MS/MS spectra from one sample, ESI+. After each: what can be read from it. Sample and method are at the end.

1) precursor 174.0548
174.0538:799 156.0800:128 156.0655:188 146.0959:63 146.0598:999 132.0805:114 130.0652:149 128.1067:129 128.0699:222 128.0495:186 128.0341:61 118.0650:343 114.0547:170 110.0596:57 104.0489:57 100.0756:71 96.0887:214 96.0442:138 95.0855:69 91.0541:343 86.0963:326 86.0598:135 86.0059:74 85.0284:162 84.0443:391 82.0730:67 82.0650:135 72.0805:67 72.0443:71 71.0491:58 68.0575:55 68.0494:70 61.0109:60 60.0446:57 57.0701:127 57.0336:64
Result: The ion is C10H8NO2+. Eluted at 0.2 min.

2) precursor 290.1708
290.1687:44[C12H24N3O5+ (precursor)] 272.1602:42[C12H22N3O4+ loss of H2O] 267.0573:43 201.1232:178[C9H17N2O3+ loss of C3H7NO2] 177.0870:186[C6H13N2O4+] 173.1284:153[C8H17N2O2+] 159.0764:126[C6H11N2O3+] 143.1175:58[C7H15N2O+] 132.1017:87[C6H14NO2+] 131.0814:164[C5H11N2O2+] 129.1022:45[C6H13N2O+] 120.0807:78[C8H10N+] 113.0709:48[C5H9N2O+] 110.0713:49[C5H8N3+] 87.0551:42[C3H7N2O+] 86.0963:999[C5H12N+] 86.0599:49[C4H8NO+] 84.0808:104[C5H10N+] 84.0443:58[C4H6NO+] 74.0600:94[C3H8NO+] 72.0808:81[C4H10N+] 70.0651:123[C4H8N+] 69.0699:81[C5H9+] 60.0446:214[C2H6NO+]
Result: Tentatively Ile-Ser-Ala, CCC(C)C(N)C(=O)NC(CO)C(=O)NC(C)C(=O)O or a related isomer (C12H23N3O5, [M+H]+). Class: Polypeptides. Confidence 0.52. Eluted at 0.9 min.
Candidates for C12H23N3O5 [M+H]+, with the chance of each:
Ile-Ser-Ala, CCC(C)C(N)C(=O)NC(CO)C(=O)NC(C)C(=O)O, p=0.27
Leu-Ser-Ala, CC(C)CC(N)C(=O)NC(CO)C(=O)NC(C)C(=O)O, p=0.09
none of these, p=0.64

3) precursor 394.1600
279.0971:87[C13H15N2O5+] 251.1014:69[C12H15N2O4+] 233.0915:66[C12H13N2O3+] 231.0977:84[C9H15N2O5+] 150.0264:75 136.0755:468[C8H10NO+] 129.1022:74[C6H13N2O+] 120.0807:255[C8H10N+] 119.0490:86[C8H7O+] 116.0705:821[C5H10NO2+] 110.0713:127[C5H8N3+] 87.0553:84[C3H7N2O+] 86.0962:96[C5H12N+] 84.0807:199[C5H10N+] 84.0444:172[C4H6NO+] 72.0808:112[C4H10N+] 70.0651:999[C4H8N+] 56.0497:41[C3H6N+]
Result: Tentatively Tyr-Asp-Pro, NC(Cc1ccc(O)cc1)C(=O)NC(CC(=O)O)C(=O)N1CCCC1C(=O)O or a related isomer (C18H23N3O7, [M+H]+). Class: Carboxylic acids and derivatives. Confidence 0.68. Eluted at 0.9 min.
Candidates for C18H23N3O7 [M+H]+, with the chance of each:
Tyr-Asp-Pro, NC(Cc1ccc(O)cc1)C(=O)NC(CC(=O)O)C(=O)N1CCCC1C(=O)O, p=0.68
Asp-Tyr-Pro, NC(CC(=O)O)C(=O)NC(Cc1ccc(O)cc1)C(=O)N1CCCC1C(=O)O, p=0.05
none of these, p=0.27

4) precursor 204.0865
204.0870:126[C8H14NO5+ (precursor)] 138.0549:90[C7H8NO2+ loss of CH6O3] 130.0861:46[C6H12NO2+ loss of C2H2O3] 126.0546:81[C6H8NO2+ loss of C2H6O3] 120.0807:207 86.0964:88[C5H12N+] 85.0284:107[C4H5O2+] 84.0807:85[C5H10N+] 84.0443:78[C4H6NO+] 60.0446:999[C2H6NO+]
Result: The ion is C8H14NO5+. This scan alone may not settle the call. Confidence 0.96. Eluted at 1.8 min.

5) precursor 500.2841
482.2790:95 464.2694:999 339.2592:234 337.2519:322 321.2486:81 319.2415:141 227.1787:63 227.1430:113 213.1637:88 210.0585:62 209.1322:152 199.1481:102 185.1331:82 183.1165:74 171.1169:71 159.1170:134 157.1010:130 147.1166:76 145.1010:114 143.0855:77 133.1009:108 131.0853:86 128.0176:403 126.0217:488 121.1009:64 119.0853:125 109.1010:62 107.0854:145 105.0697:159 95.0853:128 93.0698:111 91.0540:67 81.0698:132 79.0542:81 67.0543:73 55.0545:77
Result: Small ions: 171.1169 C13H15+, 159.1170 C12H15+, 157.1010 C12H13+, 147.1166 C11H15+, 145.1010 C11H13+, 143.0855 C11H11+, 133.1009 C10H13+, 131.0853 C10H11+, 121.1009 C9H13+, 119.0853 C9H11+, 109.1010 C8H13+, 107.0854 C8H11+, 105.0697 C8H9+, 95.0853 C7H11+, 93.0698 C7H9+, 91.0540 C7H7+, 81.0698 C6H9+, 79.0542 C6H7+, 67.0543 C5H7+, 55.0545 C4H7+. Formula: undetermined. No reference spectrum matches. Eluted at 2.6 min.

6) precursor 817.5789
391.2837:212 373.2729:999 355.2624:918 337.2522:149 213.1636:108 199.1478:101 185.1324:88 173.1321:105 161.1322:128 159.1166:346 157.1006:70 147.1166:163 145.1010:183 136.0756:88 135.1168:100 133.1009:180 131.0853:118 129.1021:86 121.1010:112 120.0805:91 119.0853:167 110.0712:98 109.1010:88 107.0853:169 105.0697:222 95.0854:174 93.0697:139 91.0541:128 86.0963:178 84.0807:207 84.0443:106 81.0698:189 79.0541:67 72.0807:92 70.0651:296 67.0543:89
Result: Small ions: 173.1321 C13H17+, 161.1322 C12H17+, 159.1166 C12H15+, 157.1006 C12H13+, 147.1166 C11H15+, 145.1010 C11H13+, 136.0756 C8H10NO+, 135.1168 C10H15+, 133.1009 C10H13+, 131.0853 C10H11+, 129.1021 C6H13N2O+, 121.1010 C9H13+, 120.0805 C8H10N+, 119.0853 C9H11+, 110.0712 C5H8N3+, 109.1010 C8H13+, 107.0853 C8H11+, 105.0697 C8H9+, 95.0854 C7H11+, 93.0697 C7H9+, 91.0541 C7H7+, 86.0963 C5H12N+, 84.0807 C5H10N+, 84.0443 C4H6NO+, 81.0698 C6H9+, 79.0541 C6H7+, 72.0807 C4H10N+, 70.0651 C4H8N+, 67.0543 C5H7+. Formula: undetermined. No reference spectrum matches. Eluted at 2.7 min.

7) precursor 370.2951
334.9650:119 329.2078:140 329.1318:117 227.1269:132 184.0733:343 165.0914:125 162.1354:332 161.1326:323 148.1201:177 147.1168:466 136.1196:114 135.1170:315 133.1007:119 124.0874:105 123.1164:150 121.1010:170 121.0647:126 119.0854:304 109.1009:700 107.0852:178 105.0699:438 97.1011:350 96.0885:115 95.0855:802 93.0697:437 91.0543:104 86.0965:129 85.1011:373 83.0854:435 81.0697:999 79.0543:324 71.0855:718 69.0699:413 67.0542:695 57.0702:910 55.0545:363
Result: Tentative formulas, best first: C21H40NO4+, score 0.87. Under C21H40NO4+: fragments: 227.1269 C12H19O4+, 165.0914 C10H13O2+, 161.1326 C12H17+, 147.1168 C11H15+, 135.1170 C10H15+, 133.1007 C10H13+, 123.1164 C9H15+, 121.1010 C9H13+, 121.0647 C8H9O+, 119.0854 C9H11+, 109.1009 C8H13+, 107.0852 C8H11+, 105.0699 C8H9+, 97.1011 C7H13+, 95.0855 C7H11+, 93.0697 C7H9+, 91.0543 C7H7+, 85.1011 C6H13+, 83.0854 C6H11+, 81.0697 C6H9+, 79.0543 C6H7+, 71.0855 C5H11+, 69.0699 C5H9+, 67.0542 C5H7+, 57.0702 C4H9+, 55.0545 C4H7+. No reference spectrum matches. Eluted at 3.1 min.

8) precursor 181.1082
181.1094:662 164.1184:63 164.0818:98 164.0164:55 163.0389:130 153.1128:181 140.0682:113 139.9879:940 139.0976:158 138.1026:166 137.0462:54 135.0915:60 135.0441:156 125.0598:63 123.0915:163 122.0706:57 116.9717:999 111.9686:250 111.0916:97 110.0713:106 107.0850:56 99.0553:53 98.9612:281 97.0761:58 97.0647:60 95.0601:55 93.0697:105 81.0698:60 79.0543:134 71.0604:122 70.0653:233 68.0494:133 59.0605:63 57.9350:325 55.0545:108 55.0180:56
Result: The ion is C8H13N4O+. Another ion of the same compound would help confirm this. Eluted at 3.6 min.

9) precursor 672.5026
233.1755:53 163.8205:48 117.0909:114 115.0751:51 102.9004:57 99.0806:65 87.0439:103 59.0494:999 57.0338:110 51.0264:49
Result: Tentative formulas, best first: C37H70NO9+, score 0.69. Under C37H70NO9+: main product ions: 117.0909 C6H13O2+, 115.0751 C6H11O2+, 99.0806 C6H11O+, 87.0439 C4H7O2+, 59.0494 C3H7O+, 57.0338 C3H5O+. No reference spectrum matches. Eluted at 3.9 min.

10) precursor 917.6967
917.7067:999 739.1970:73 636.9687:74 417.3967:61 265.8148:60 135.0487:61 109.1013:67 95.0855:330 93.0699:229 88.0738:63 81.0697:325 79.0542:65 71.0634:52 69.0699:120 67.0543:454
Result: Small ions: 109.1013 C8H13+, 95.0855 C7H11+, 93.0699 C7H9+, 81.0697 C6H9+, 79.0542 C6H7+, 69.0699 C5H9+, 67.0543 C5H7+. Formula: undetermined. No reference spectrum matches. Eluted at 4.8 min.

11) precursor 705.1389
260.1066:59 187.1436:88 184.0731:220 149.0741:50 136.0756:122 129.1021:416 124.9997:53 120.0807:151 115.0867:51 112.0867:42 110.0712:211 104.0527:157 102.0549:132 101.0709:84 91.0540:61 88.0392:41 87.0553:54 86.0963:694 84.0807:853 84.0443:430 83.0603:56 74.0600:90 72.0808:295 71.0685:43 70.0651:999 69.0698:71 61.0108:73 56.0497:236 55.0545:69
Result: Small ions: 136.0756 C8H10NO+, 129.1021 C6H13N2O+, 120.0807 C8H10N+, 115.0867 C5H11N2O+, 110.0712 C5H8N3+, 102.0549 C4H8NO2+, 101.0709 C4H9N2O+, 91.0540 C7H7+, 87.0553 C3H7N2O+, 86.0963 C5H12N+, 84.0807 C5H10N+, 84.0443 C4H6NO+, 83.0603 C4H7N2+, 74.0600 C3H8NO+, 72.0808 C4H10N+, 70.0651 C4H8N+, 69.0698 C5H9+, 56.0497 C3H6N+, 55.0545 C4H7+. Formula: undetermined. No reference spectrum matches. Eluted at 6.0 min.

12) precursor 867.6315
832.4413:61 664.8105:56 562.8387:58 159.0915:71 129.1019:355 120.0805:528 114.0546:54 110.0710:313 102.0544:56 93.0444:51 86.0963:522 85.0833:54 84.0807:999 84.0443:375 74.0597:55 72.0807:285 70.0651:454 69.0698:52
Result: Small ions: 159.0915 C10H11N2+, 129.1019 C6H13N2O+, 120.0805 C8H10N+, 114.0546 C5H8NO2+, 110.0710 C5H8N3+, 102.0544 C4H8NO2+, 93.0444 C5H5N2+, 86.0963 C5H12N+, 84.0807 C5H10N+, 84.0443 C4H6NO+, 74.0597 C3H8NO+, 72.0807 C4H10N+, 70.0651 C4H8N+, 69.0698 C5H9+. Formula: undetermined. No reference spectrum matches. Eluted at 6.1 min.

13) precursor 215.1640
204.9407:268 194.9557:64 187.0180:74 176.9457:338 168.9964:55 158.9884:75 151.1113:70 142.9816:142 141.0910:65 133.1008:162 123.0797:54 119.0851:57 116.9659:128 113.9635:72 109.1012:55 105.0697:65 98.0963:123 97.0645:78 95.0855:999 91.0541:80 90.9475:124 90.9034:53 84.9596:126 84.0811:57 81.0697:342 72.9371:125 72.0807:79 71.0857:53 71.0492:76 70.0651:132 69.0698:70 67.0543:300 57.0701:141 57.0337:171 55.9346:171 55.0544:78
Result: Small ions: 141.0910 C8H13O2+, 109.1012 C8H13+, 97.0645 C6H9O+, 95.0855 C7H11+, 81.0697 C6H9+, 71.0857 C5H11+, 71.0492 C4H7O+, 69.0698 C5H9+, 67.0543 C5H7+, 57.0701 C4H9+, 57.0337 C3H5O+, 55.0544 C4H7+. Formula: undetermined. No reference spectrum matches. Eluted at 6.8 min.

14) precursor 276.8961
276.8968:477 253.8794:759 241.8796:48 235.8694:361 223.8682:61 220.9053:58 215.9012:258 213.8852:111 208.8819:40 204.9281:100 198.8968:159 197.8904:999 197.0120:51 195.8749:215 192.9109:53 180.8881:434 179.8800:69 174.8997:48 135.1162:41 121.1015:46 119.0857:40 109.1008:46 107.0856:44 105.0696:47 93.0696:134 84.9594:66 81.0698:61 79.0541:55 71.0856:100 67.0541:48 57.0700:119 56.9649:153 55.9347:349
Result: Likely inorganic or metal-containing ion. Confidence 0.80. Eluted at 7.0 min.

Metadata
Acquired on: Q Exactive
Run details: run type: pooled QC; method: C8 reverse phase, positive ESI, Q Exactive Plus, ddMS2
Study: Mice GIMap Stomach Positive
